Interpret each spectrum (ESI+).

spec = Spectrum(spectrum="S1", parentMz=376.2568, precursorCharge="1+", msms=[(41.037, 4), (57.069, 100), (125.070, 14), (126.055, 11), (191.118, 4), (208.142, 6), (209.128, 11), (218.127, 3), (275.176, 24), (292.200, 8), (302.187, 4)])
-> Likely formula C21H33N3O3 ([M+H]+, ion C21H34N3O3+). (p = 0.81). Retention 2.6 min.
Possible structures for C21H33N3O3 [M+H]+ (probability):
- 0.27 CC(C)(C)C(=O)Nc1cc(NC(=O)C(C)(C)C)cc(NC(=O)C(C)(C)C)c1
- 0.73 not listed
Peak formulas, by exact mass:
- 41.037 C3H5+
- 57.069 C4H9+
- 125.070 C6H9N2O+
- 126.055 C6H8NO2+
- 191.118 C11H15N2O+
- 208.142 C11H18N3O+
- 209.128 C11H17N2O2+
- 275.176 C16H23N2O2+
- 292.200 C16H26N3O2+

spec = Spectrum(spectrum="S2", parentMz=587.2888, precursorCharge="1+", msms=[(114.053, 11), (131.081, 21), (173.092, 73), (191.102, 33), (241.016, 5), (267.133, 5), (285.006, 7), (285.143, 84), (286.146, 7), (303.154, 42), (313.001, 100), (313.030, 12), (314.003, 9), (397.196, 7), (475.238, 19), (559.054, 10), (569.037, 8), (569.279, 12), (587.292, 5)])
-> Likely formula C26H42N4O11 ([M+H]+, ion C26H43N4O11+). (p = 0.91). Retention 1.6 min.
Possible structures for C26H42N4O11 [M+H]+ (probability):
- 0.22 CC(=O)NC(CCCN(O)C(=O)C=C(C)CCOC(=O)C(CCCN(O)C(=O)C=C(C)CCO)NC(C)=O)C(=O)O (in silico)
- 0.78 not listed
Peak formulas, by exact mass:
- 131.081 C5H11N2O2+
- 173.092 C7H13N2O3+
- 191.102 C7H15N2O4+
- 241.016 C6H9O10+
- 267.133 C13H19N2O4+
- 303.154 C13H23N2O6+
- 569.279 C26H41N4O10+
- 587.292 C26H43N4O11+ (precursor)

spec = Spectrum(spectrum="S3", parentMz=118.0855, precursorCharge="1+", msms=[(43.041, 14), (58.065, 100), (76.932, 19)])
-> The ion is C5H12NO2+. (p = 0.95). Retention 3.1 min.
Peak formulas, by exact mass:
- 58.065 C3H8N+

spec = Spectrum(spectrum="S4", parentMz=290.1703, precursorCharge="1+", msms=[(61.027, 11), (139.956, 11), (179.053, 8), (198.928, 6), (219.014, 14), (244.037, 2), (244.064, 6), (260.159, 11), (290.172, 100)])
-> Mass differences fit CH2O to 260.159. By mass alone: 61.027 C2H5O2+. Retention 2.3 min.

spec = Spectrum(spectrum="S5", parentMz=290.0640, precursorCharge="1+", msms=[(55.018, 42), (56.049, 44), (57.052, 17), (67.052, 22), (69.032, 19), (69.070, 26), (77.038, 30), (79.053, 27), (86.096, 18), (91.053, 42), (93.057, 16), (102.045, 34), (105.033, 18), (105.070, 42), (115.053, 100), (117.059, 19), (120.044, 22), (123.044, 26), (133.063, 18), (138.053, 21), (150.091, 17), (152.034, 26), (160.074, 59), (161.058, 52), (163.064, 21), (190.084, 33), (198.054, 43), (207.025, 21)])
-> Best ion formula, uncertain: C14H12NO6+. A better scan would help confirm this. (p = 0.76). Retention 1.5 min.
Peak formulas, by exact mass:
- 55.018 C3H3O+
- 56.049 C3H6N+
- 67.052 C5H7+
- 69.032 C4H5O+
- 77.038 C6H5+
- 79.053 C6H7+
- 91.053 C7H7+
- 105.033 C7H5O+
- 105.070 C8H9+
- 115.053 C9H7+
- 120.044 C7H6NO+
- 123.044 C7H7O2+
- 133.063 C9H9O+
- 152.034 C7H6NO3+
- 160.074 C10H10NO+
- 161.058 C10H9O2+
- 190.084 C11H12NO2+
- 198.054 C12H8NO2+

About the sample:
Sample origin: Penicillium atrosanguineum
Mass spectrometer: 6545 Q-TOF LC/MS
Run details: strain: 34669; genotype: wild type; time: 11 days; medium: PDB MP; extract: methanol 1:1
Dataset: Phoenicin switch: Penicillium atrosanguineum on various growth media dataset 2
